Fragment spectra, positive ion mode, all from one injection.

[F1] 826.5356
strong (>30%): 146.981 [C2H5NaO4P+] 184.073 643.469 644.473 767.461 [C43H69NaO8P+ (C3H9N lost)] 768.464 [C43H70NaO8P+•] 826.534 [C46H78NNaO8P+ precursor]
medium (5-30%): 185.077 621.487 622.490 645.476 687.628 688.636 769.469
-> Ion formula probably C46H78NNaO8P+. Another ion of the same compound would help confirm this. Confidence 0.54. It comes off at 10.7 min.

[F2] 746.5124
strong (>30%): 385.273 [C25H37O3+] 386.277
medium (5-30%): 95.085 [C7H11+] 135.118 184.072 [C5H15NO4P+] 264.269 277.251 [C19H33O+] 362.244 605.490 [C41H65O3+] 609.487 [C40H65O4+]
weak (<5%): 81.069 [C6H9+] 91.054 [C7H7+] 119.085 [C9H11+] 131.086 [C10H11+]
-> Ion formula probably C43H73NO7P+. Class: Glycerophospholipids. Confidence 0.87. It comes off at 10.4 min.

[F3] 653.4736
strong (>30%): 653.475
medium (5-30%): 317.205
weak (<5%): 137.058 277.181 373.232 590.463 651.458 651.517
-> Ion formula probably C39H66NaO6+. Another ion of the same compound would help confirm this. It comes off at 10.5 min.

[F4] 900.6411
strong (>30%): 257.226 [C19H29+] 274.251 [C19H32N+] 558.524 [C37H68NO2+] 559.527
medium (5-30%): 179.178 [C13H23+] 258.229 275.239 284.295 [C18H38NO+] 292.262 [C19H34NO+] 380.352 [C24H46NO2+] 381.354 540.513 [C37H66NO+] 882.628 [C49H88NO12+ (H2O lost)] 883.635 [C49H89NO12+•]
-> A weak lead: Hex2Cer 37:3;O2, C49H89NO13, [M+H]+. Confidence 0.63. It comes off at 10.3 min.

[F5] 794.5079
strong (>30%): 164.007 [C2H8NNaO4P+] 184.071 653.490 751.468 [C43H69NaO7P+ (C2H5N lost)] 752.469 794.506 [C45H74NNaO7P+ precursor]
medium (5-30%): 120.965 145.996 487.221 631.502 650.520 654.495 655.494 753.474
-> Ion formula probably C45H74NNaO7P+. Class: Glycerophospholipids. Another ion of the same compound would help confirm this. Confidence 0.87. It comes off at 10.7 min.

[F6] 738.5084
strong (>30%): 184.072 [C5H15NO4P+] 597.489 598.490
medium (5-30%): 203.179 [C15H23+] 311.256 [C19H35O3+] 312.261 330.280 365.270 599.496
weak (<5%): 121.101 135.114 237.223 269.223 361.272
-> Ion formula probably C41H73NO8P+. This scan alone may not settle the call. Confidence 0.78. It comes off at 10.4 min.

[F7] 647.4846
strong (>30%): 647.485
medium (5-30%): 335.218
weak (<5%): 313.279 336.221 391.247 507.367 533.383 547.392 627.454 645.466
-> Ion C37H68NaO7+, likely [M+Na]+ of C37H68O7; structure open. It comes off at 10.3 min.

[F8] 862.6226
strong (>30%): 236.237 [C16H30N+] 264.267 [C18H34N+] 520.508 [C34H66NO2+] 521.512
medium (5-30%): 184.073 [C9H12O4+•] 237.240 252.270 254.249 265.272 441.295 [C28H41O4+] 502.496 [C34H64NO+] 503.503 844.614 [C46H86NO12+ (H2O lost)] 845.610
-> A weak lead: Hex2Cer 34:1;O2, C46H87NO13, [M+H]+. Confidence 0.59. It comes off at 10.1 min.

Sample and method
Source given for the study: food metagenome
MS platform: maXis
Method: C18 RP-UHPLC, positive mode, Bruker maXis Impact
Food type: Catfish_cooked_NS_as_to_cooking_method
Setting: food
Extract: ethanol
Material: african catfish
Study: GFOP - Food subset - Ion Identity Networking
Keywords: GFOP, Food, FoodOmics, untargeted metabolomics
Repository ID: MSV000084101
